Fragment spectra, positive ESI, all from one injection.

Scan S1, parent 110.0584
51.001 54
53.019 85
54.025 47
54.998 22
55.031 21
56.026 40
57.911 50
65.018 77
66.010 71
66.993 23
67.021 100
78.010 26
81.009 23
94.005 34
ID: Best ion formula, uncertain: C6H8NO+. A better scan would help confirm this. Much of the strong signal is not assigned to this ion. Observed at 46 s.

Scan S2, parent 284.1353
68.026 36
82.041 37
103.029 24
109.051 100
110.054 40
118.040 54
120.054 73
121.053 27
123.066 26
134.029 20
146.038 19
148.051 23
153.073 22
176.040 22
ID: Not annotated. Observed at 50 s.

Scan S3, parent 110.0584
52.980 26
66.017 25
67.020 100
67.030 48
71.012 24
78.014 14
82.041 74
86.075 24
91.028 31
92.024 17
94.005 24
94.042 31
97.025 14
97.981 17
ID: Best ion formula, uncertain: C6H8NO+. A better scan would help confirm this. Much of the strong signal is not assigned to this ion. Observed at 50 s.

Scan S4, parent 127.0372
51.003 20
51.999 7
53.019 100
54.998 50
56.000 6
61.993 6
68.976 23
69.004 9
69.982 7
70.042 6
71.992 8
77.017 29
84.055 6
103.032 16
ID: Best ion formula, uncertain: C6H7O3+. A better scan would help confirm this. Much of the strong signal is not assigned to this ion. Observed at 51 s.

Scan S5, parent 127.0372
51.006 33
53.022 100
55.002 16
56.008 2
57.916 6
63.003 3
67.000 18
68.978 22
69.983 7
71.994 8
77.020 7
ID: Best ion formula, uncertain: C6H7O3+. A better scan would help confirm this. Observed at 53 s.

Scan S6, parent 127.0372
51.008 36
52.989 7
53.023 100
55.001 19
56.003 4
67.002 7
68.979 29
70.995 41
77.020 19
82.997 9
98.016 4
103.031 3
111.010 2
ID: Best ion formula, uncertain: C6H7O3+. A better scan would help confirm this. Observed at 54 s.

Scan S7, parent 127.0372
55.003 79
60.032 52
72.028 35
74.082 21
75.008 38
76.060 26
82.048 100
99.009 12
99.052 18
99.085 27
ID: Best ion formula, uncertain: C6H7O3+. A better scan would help confirm this. Observed at 57 s.

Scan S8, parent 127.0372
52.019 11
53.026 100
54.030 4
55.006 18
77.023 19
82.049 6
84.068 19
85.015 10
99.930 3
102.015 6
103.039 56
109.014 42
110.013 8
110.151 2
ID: Best ion formula, uncertain: C6H7O3+. A better scan would help confirm this. Observed at 57 s.

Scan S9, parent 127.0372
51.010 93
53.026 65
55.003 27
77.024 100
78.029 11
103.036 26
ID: Best ion formula, uncertain: C6H7O3+. A better scan would help confirm this. Much of the strong signal is not assigned to this ion. Observed at 57 s.

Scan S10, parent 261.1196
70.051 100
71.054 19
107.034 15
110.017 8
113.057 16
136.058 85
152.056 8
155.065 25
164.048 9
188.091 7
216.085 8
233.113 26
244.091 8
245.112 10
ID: Best ion formula, uncertain: C14H17N2O3+. A better scan would help confirm this. Observed at 59 s.

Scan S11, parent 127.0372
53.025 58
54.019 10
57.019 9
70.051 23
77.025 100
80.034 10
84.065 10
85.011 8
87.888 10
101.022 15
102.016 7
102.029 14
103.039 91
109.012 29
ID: Best ion formula, uncertain: C6H7O3+. A better scan would help confirm this. Observed at 59 s.

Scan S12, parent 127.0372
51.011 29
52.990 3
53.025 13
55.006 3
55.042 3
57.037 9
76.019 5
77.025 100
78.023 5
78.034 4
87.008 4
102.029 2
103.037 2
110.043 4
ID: Best ion formula, uncertain: C6H7O3+. A better scan would help confirm this. Much of the strong signal is not assigned to this ion. Observed at 59 s.

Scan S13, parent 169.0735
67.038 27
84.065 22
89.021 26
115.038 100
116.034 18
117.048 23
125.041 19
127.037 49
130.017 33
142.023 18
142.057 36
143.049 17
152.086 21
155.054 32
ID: Ion formula C11H9N2+; adduct and structure open. A better scan would help confirm this. Observed at 65 s.

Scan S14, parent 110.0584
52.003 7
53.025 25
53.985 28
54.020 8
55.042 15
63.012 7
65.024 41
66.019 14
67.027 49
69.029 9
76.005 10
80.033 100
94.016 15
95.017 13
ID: Ion formula C6H8NO+; adduct and structure open. A better scan would help confirm this. Much of the strong signal is not assigned to this ion. Observed at 66 s.

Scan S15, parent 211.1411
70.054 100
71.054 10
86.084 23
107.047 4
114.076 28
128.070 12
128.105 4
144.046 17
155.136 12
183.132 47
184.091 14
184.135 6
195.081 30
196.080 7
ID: Best ion formula, uncertain: C11H19N2O2+. A better scan would help confirm this. Observed at 68 s.

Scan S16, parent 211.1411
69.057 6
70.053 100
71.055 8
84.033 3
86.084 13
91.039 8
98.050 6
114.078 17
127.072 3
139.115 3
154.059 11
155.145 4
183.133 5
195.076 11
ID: C11H19N2O2+; most likely C11H18N2O2 as [M+H]+. No structure assigned. A better scan would help confirm this. Observed at 68 s.

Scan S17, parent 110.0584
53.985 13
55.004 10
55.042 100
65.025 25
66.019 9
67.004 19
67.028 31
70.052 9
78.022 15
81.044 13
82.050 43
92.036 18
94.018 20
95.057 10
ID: Ion formula C6H8NO+; adduct and structure open. A better scan would help confirm this. Observed at 69 s.

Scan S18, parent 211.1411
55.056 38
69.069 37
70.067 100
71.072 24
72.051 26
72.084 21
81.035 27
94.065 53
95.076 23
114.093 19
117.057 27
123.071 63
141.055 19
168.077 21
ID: Ion formula C11H19N2O2+; adduct and structure open. A better scan would help confirm this. Much of the strong signal is not assigned to this ion. Observed at 76 s.

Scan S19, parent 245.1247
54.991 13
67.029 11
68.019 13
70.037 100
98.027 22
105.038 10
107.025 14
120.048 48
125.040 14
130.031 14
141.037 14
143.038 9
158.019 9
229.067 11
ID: Best ion formula, uncertain: C12H18N2NaO2+. Another ion of the same compound would help confirm this. Much of the strong signal is not assigned to this ion. Observed at 79 s.

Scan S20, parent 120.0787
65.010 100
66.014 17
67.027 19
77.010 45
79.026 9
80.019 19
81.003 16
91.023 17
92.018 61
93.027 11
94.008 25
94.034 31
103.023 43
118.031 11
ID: Best ion formula, uncertain: C6H11NNa+. Another ion of the same compound would help confirm this. Much of the strong signal is not assigned to this ion. Observed at 79 s.

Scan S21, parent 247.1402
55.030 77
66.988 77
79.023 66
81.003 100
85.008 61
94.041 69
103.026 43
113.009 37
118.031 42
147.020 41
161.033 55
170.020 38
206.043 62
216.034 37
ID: Low-mass fragments fit 55.030 C2H3N2+. Observed at 83 s.

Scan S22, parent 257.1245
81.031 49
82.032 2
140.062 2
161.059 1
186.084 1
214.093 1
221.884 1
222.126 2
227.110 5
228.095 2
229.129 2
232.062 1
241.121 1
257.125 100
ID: Formula candidates: C10H17N4O4+ (53% of fragment height). Observed at 84 s.

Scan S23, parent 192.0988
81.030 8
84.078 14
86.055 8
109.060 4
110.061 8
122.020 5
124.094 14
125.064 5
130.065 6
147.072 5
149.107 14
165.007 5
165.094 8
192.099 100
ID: Low-mass fragments fit 110.061 C6H8NO+. Observed at 84 s.

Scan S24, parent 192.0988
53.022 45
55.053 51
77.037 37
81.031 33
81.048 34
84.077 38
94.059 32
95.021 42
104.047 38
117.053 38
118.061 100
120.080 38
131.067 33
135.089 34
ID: Low-mass fragments fit 117.053 C5H9O3+, 55.053 C4H7+. Observed at 85 s.

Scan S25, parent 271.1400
81.005 100
82.010 8
215.040 2
253.161 4
255.107 6 C13H16N2NaO2+ (CH4 lost)
ID: Best ion formula, uncertain: C14H20N2NaO2+. Observed at 89 s.

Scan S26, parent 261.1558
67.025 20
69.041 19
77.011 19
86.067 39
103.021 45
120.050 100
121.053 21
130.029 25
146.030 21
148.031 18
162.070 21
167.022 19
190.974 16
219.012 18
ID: Best ion formula, uncertain: C15H21N2O2+. A better scan would help confirm this. Much of the strong signal is not assigned to this ion. Observed at 90 s.

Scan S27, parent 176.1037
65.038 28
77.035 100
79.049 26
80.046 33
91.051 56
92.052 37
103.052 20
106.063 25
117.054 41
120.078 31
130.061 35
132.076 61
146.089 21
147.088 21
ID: Precursor loses C2H6O to 130.061. Low-mass fragments fit 117.054 C5H9O3+. Observed at 92 s.

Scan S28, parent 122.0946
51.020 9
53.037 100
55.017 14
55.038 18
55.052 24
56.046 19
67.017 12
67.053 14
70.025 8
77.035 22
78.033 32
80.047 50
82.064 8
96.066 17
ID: Precursor loses C3H6 to 80.047. Observed at 94 s.

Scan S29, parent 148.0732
51.021 72
52.031 46
53.038 43 C4H5+ (C3H6NNaO lost)
54.030 46 CH5NNa+ (C6H6O lost)
65.039 50 C5H5+ (C2H6NNaO lost)
77.037 100
78.031 54 C3H5NNa+ (C4H6O lost)
79.039 45
79.052 57
80.048 50
93.055 32
105.045 29
107.070 35
132.063 36
ID: Best ion formula, uncertain: C7H11NNaO+. Another ion of the same compound would help confirm this. Observed at 97 s.

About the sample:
Source: Antarctic bacteria
Mass spectrometer: Agilent QTOF
Sample: treatment: sodium nitroprusside (SNP)
Data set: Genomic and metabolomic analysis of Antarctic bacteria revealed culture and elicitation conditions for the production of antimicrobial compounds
